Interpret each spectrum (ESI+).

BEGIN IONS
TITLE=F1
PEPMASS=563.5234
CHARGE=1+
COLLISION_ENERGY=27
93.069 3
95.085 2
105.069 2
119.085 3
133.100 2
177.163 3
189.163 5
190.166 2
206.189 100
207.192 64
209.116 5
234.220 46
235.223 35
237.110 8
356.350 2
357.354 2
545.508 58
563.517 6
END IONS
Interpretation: The ion is C36H68NO3+. What was isolated is the M+1 isotope of that ion. Elutes at 11.6 min.

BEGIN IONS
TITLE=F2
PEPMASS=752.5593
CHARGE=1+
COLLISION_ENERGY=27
81.069 4
85.101 28 C6H13+
86.096 10 C5H12N+
93.069 3
95.085 6 C7H11+
99.116 5 C7H15+
109.100 4
119.085 4
121.100 4
133.100 3
146.981 10
164.007 3
184.072 12 C5H15NO4P+
185.076 4
217.193 4
234.220 87 C16H28N+
328.261 6 C22H34NO+
335.256 21 C21H35O3+
337.271 12 C21H37O3+
418.304 6 C22H45NO4P+
568.502 16
569.506 100 C42H65+
572.536 47 C38H70NO2+
574.553 4
611.536 67 C41H71O3+
692.493 6
693.498 65
709.501 3
END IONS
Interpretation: Ion formula probably C43H79NO7P+. (p = 0.85). Elutes at 11.7 min.

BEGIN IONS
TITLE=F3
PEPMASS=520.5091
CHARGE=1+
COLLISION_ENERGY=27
196.205 10 C13H26N+
208.204 100 C14H26N+
226.215 14 C14H28NO+
236.236 4 C16H30N+
312.324 2
502.495 2
520.505 5 C34H66NO2+ (precursor)
END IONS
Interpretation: Likely the lipid Cer 34:1;O2 (C34H67NO3, [M+H-H2O]+). (p = 0.78). Elutes at 11.7 min.

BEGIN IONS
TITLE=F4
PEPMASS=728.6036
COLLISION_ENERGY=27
81.069 3
83.085 4
85.101 23 C6H13+
95.085 4
97.101 5 C7H13+
99.116 4
109.101 3
111.116 3
113.132 2
184.072 7
208.204 20 C14H26N+
304.261 5 C20H34NO+
335.256 2
336.259 3
548.536 3
587.536 100 C39H71O3+
END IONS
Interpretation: Likely the lipid HexCer 36:1;O2 (C42H81NO8, [M+H]+). (p = 0.78) The spectrum may be mixed. Elutes at 11.7 min.

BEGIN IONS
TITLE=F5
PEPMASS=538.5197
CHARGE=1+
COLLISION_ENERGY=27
196.205 9 C13H26N+
208.204 100 C14H26N+
226.215 14 C14H28NO+
236.236 4 C16H30N+
312.324 2
502.495 3
520.505 7 C34H66NO2+ (H2O lost)
END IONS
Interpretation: A weak lead: Cer 34:1;O2, C34H67NO3, [M+H]+. (p = 0.70). Elutes at 11.7 min.

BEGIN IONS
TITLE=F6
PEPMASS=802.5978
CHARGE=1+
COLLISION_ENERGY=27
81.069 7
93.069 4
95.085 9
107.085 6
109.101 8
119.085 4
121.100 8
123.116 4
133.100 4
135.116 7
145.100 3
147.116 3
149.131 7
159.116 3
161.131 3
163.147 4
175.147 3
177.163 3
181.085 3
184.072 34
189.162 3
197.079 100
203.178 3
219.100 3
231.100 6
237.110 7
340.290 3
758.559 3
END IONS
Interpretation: Fragments with one fitting formula: 149.131 C11H17+, 135.116 C10H15+, 121.100 C9H13+, 109.101 C8H13+, 107.085 C8H11+, 95.085 C7H11+, 81.069 C6H9+. No formula scored well. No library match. Elutes at 11.7 min.

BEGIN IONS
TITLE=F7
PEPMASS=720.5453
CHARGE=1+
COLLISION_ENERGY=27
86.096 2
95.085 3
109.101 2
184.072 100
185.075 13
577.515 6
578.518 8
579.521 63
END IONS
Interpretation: Ion formula probably C39H77NO8P+. Likely class: Glycerophospholipids. What was isolated is the M+2 isotope of that ion. (p = 0.88). Elutes at 11.7 min.

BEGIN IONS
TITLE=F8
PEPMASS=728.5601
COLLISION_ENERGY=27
81.069 3
83.085 3
85.101 23 C6H13+
95.085 3
97.101 5 C7H13+
99.116 4 C7H15+
109.101 3
111.116 3
113.132 2
184.072 5 C5H15NO4P+
208.204 18 C14H26N+
304.261 5 C20H34NO+
336.259 2
548.536 2
587.536 100 C39H71O3+
END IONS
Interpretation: A weak lead: PE O-36:3, C41H78NO7P, [M+H]+. (p = 0.54). Elutes at 11.7 min.

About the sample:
Species: Helicoverpa armigera
MS platform: Thermo Fusion Tribrid Orbitrap
Method: positive mode
Medium: artificial diet
Treatment: artificial diet (control)
Material: whole larvae
Time: late response (48 h)
Run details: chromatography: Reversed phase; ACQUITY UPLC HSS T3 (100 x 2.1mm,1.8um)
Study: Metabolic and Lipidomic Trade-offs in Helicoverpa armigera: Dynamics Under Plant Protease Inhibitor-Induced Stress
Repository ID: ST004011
